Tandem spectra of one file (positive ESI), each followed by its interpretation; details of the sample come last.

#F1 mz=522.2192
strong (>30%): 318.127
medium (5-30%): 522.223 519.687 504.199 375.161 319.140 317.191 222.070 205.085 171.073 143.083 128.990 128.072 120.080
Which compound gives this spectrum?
Neutral losses: C8H13NO5 to 319.140. Low-mass fragments fit 128.072 C6H10NO2+. Formula: undetermined. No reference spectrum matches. Retention time: 2.6 min.

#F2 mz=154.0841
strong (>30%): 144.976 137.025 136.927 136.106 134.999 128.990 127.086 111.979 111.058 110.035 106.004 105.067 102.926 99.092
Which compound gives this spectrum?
Ion formula C6H13NNaO2+; adduct and structure open. This ion alone may not settle the call. Much of the strong signal is not assigned to this ion. Retention time: 0.5 min.

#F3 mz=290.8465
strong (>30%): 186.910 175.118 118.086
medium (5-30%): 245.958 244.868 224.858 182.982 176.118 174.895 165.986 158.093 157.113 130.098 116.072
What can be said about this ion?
Formula: undetermined. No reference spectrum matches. Retention time: 0.3 min.

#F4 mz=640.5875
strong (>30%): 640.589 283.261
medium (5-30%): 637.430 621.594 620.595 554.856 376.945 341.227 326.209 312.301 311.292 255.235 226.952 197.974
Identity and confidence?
Formula candidates: C39H78NO5+ (34% of fragment height). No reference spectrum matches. Retention time: 13.1 min.

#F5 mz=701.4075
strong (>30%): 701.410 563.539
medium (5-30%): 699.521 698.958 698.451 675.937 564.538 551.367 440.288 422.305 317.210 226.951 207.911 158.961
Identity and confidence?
Formula: undetermined. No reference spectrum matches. Retention time: 13.6 min.

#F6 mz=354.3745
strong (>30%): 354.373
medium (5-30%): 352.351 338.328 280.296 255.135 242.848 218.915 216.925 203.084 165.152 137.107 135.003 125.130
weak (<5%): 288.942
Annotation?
Ion formula probably C23H48NO+. This scan alone may not settle the call. Retention time: 13.5 min.

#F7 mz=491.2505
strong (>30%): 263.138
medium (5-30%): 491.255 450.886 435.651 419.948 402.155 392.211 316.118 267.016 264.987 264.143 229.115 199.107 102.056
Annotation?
Low-mass fragments fit 102.056 C4H8NO2+. Formula: undetermined. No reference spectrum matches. Retention time: 3.6 min.

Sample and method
Organism or sample type: Streptococcus vestibularis
Acquired on: maXis
Material: biofilm extract
Study: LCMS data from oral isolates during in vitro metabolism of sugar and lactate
Keywords: oral bacteria
Accession: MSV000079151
